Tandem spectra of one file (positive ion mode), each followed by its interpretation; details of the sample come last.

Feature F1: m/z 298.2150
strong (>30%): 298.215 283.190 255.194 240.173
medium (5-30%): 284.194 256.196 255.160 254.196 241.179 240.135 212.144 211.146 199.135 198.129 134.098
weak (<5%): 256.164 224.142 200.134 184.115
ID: Likely formula C20H27NO ([M+H]+, ion C20H28NO+). Confidence 0.85. tR 302 s.
Annotated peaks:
- m/z 134.098 C9H12N+
- m/z 198.129 C14H16N+
- m/z 211.146 C16H19+
- m/z 212.144 C15H18N+
- m/z 224.142 C16H18N+
- m/z 240.135 C16H18NO+
- m/z 240.173 C17H22N+
- m/z 298.215 precursor
Candidates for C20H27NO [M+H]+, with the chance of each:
- CN(C)c1ccc2c(c1)CCC1C2CCC2(C)C(=O)CCC12 6%
- Cc1cc(C=C2C(=O)C3(C)CCC2C3(C)C)ccc1N(C)C 5%
- other 89%

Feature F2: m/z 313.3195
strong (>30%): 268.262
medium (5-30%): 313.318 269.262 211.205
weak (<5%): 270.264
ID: Likely N-[3-(dimethylamino)propyl]tetradecanamide, CCCCCCCCCCCCCC(=O)NCCCN(C)C or a close isomer (C19H40N2O, [M+H]+). Class: Fatty Acyls. Confidence 0.81. tR 430 s.
Annotated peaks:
- m/z 211.205 C14H27O+
- m/z 268.262 C17H34NO+
- m/z 313.318 precursor
Candidates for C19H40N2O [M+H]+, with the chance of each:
- N-[3-(dimethylamino)propyl]tetradecanamide, CCCCCCCCCCCCCC(=O)NCCCN(C)C 81%
- other 19%

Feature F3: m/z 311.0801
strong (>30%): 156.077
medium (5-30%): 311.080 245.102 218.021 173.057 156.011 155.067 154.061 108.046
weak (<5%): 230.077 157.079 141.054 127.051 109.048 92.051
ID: [M+H]+ of C12H14N4O4S, probably Sulfadimethoxine, COc1cc(NS(=O)(=O)c2ccc(N)cc2)nc(OC)n1. Class: Benzene and substituted derivatives. Confidence 0.78. tR 290 s.
Annotated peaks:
- m/z 154.061 C6H8N3O2+ from *Nc1cc(OC)nc(OC)n1
- m/z 156.011 C6H6NO2S+ from *S(=O)(=O)c1ccc(N)cc1
- m/z 156.077 C6H10N3O2+ from *Nc1cc(OC)nc(OC)n1
- m/z 173.057 C6H9N2O4+
- m/z 245.102 C12H13N4O2+
- m/z 311.080 precursor
Candidates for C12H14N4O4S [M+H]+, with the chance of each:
- Sulfadimethoxine, COc1cc(NS(=O)(=O)c2ccc(N)cc2)nc(OC)n1 78%
- sulphamoprine, COc1cc(OC)nc(NS(=O)(=O)c2ccc(N)cc2)n1 9%
- Sulfadoxine, COc1ncnc(NS(=O)(=O)c2ccc(N)cc2)c1OC 5%
- other 8%

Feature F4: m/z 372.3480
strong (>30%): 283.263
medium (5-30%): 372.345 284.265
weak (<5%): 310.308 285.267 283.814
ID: Tentatively 2-hexadecanoyloxyethyl-(2-hydroxyethyl)-dimethylazanium, CCCCCCCCCCCCCCCC(=O)OCC[N+](C)(C)CCO or a related isomer (C22H46NO3, [M]+). Class: Organonitrogen compounds. Confidence 0.63. tR 501 s.
Annotated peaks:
- m/z 283.263 C18H35O2+
- m/z 372.345 precursor
Candidates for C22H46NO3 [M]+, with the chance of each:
- 2-hexadecanoyloxyethyl-(2-hydroxyethyl)-dimethylazanium, CCCCCCCCCCCCCCCC(=O)OCC[N+](C)(C)CCO 63%
- other 37%

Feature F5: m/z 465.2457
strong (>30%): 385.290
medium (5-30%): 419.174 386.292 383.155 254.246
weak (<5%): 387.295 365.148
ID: Tentatively CCCCCCCCCCCCOCCOCCOCCOCCOS(=O)(=O)O or a related isomer (C20H42O8S, [M+Na]+). Confidence 0.65. tR 484 s.
Annotated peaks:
- m/z 385.290 C20H42NaO5+
Candidates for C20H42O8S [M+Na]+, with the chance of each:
- CCCCCCCCCCCCOCCOCCOCCOCCOS(=O)(=O)O 65%
- other 35%

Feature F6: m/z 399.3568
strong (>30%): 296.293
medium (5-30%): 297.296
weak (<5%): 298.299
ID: Likely pendecamaine, CCCCCCCCCCCCCCCC(=O)NCCC[N+](C)(C)CC(=O)[O-] or a close isomer (C23H46N2O3, [M+H]+). Class: Carboxylic acids and derivatives. Confidence 0.80. tR 471 s.
Annotated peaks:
- m/z 296.293 C19H38NO+
Candidates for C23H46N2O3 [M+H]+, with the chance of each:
- pendecamaine, CCCCCCCCCCCCCCCC(=O)NCCC[N+](C)(C)CC(=O)[O-] 80%
- other 20%

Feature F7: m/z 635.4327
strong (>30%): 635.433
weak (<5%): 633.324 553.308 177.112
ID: Composition C31H64NaO11+; not identified further. Another ion of the same compound would help confirm this. tR 494 s.

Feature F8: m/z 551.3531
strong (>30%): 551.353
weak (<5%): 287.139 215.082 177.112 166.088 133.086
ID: Ion formula probably C31H51O8+. This scan alone may not settle the call. tR 507 s.

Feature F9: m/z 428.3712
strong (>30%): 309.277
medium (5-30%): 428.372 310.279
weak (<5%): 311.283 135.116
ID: Tentatively CCCCCCCCC=CCCCCCCCC(=O)OCC[N+](C)(CCO)CCO or a related isomer (C25H50NO4, [M]+). Confidence 0.59. tR 503 s.
Annotated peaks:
- m/z 309.277 C20H37O2+
- m/z 428.372 precursor
Candidates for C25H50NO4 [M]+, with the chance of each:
- CCCCCCCCC=CCCCCCCCC(=O)OCC[N+](C)(CCO)CCO 59%
- other 41%

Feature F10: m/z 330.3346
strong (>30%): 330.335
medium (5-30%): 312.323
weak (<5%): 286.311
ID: Composition C20H44NO2+; not identified further. This scan alone may not settle the call. Confidence 0.96. tR 474 s.
Annotated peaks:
- m/z 286.311 C18H40NO+
- m/z 312.323 C20H42NO+
- m/z 330.335 precursor

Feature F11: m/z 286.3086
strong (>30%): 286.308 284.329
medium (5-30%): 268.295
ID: Composition C18H40NO+; not identified further. This scan alone may not settle the call. Much of the strong signal is not assigned to this ion. tR 500 s.

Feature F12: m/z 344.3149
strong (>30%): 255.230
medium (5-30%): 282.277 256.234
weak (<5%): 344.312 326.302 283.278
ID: Ion formula probably C20H42NO3+. Confidence 0.74. tR 459 s.
Annotated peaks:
- m/z 255.230 C16H31O2+
- m/z 282.277 C18H36NO+
- m/z 344.312 precursor

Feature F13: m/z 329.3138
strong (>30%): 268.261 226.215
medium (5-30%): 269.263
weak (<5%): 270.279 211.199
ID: Likely formula C19H40N2O2 ([M+H]+, ion C19H41N2O2+). Confidence 0.78. tR 430 s.
Annotated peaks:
- m/z 226.215 C14H28NO+
- m/z 268.261 C17H34NO+
Candidates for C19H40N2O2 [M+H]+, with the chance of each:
- N,N-dimethyl-3-(tetradecanoylamino)propan-1-amine oxide, CCCCCCCCCCCCCC(=O)NCCC[N+](C)(C)[O-] 19%
- other 81%

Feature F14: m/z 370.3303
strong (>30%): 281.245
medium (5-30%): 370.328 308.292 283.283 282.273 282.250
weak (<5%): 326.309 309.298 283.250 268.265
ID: Likely formula C22H44NO3 ([M]+, ion C22H44NO3+). Confidence 0.81. tR 471 s.
Annotated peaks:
- m/z 281.245 C18H33O2+
- m/z 308.292 C20H38NO+
- m/z 370.328 precursor
Candidates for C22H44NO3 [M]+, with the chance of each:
- CCCCCCC=CCCCCCCCC(=O)OCC[N+](C)(C)CCO (in silico) 19%
- other 81%

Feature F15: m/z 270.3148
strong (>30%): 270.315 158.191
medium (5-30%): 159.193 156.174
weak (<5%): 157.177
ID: [M]+ of C18H40N, probably Dimethyldioctylammonium, CCCCCCCC[N+](C)(C)CCCCCCCC. Class: Organonitrogen compounds. Confidence 0.83. tR 445 s.
Annotated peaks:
- m/z 156.174 C10H22N+
- m/z 158.191 C10H24N+
- m/z 270.315 precursor
Candidates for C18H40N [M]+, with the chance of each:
- Dimethyldioctylammonium, CCCCCCCC[N+](C)(C)CCCCCCCC 83%
- other 17%

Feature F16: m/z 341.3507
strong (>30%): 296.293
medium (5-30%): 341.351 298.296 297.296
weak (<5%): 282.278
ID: Likely N-[3-(dimethylamino)propyl]hexadecanamide, CCCCCCCCCCCCCCCC(=O)NCCCN(C)C or a close isomer (C21H44N2O, [M+H]+). Class: Fatty Acyls. Confidence 0.74. tR 474 s.
Annotated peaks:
- m/z 296.293 C19H38NO+
- m/z 341.351 precursor
Candidates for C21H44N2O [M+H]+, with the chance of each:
- N-[3-(dimethylamino)propyl]hexadecanamide, CCCCCCCCCCCCCCCC(=O)NCCCN(C)C 74%
- other 26%

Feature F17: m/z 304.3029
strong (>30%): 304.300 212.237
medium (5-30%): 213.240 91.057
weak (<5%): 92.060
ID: Likely Benzododecinium, CCCCCCCCCCCC[N+](C)(C)Cc1ccccc1 or a close isomer (C21H38N, [M]+). Class: Benzene and substituted derivatives. This scan alone may not settle the call. Confidence 0.88. tR 462 s.
Annotated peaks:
- m/z 212.237 C14H30N+
- m/z 304.300 precursor
Candidates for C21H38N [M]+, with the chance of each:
- Benzododecinium, CCCCCCCCCCCC[N+](C)(C)Cc1ccccc1 88%
- other 12%

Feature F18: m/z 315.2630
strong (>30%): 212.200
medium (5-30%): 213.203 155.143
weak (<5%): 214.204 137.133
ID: [M+H]+ of C17H34N2O3; best candidate, uncertain: 2-[3-(decanoylamino)propyl-dimethylazaniumyl]acetate, CCCCCCCCCC(=O)NCCC[N+](C)(C)CC(=O)[O-]. Confidence 0.54. tR 330 s.
Annotated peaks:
- m/z 155.143 C10H19O+
- m/z 212.200 C13H26NO+
Candidates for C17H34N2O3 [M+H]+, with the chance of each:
- 2-[3-(decanoylamino)propyl-dimethylazaniumyl]acetate, CCCCCCCCCC(=O)NCCC[N+](C)(C)CC(=O)[O-] 54%
- other 46%

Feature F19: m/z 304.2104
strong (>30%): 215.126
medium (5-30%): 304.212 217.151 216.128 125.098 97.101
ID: Likely formula C15H30NO5 ([M]+, ion C15H30NO5+). Confidence 0.79. tR 231 s.
Annotated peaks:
- m/z 97.101 C7H13+
- m/z 125.098 C8H13O+
- m/z 215.126 C11H19O4+
- m/z 304.212 precursor
Candidates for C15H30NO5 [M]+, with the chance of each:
- C[N+](C)(CCO)CCOC(=O)CCCCCCCC(=O)O (in silico) 18%
- other 82%

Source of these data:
Species named by the depositors: Homo sapiens
Acquired on: maXis
Run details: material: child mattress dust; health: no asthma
Project: Mattress Dust
MassIVE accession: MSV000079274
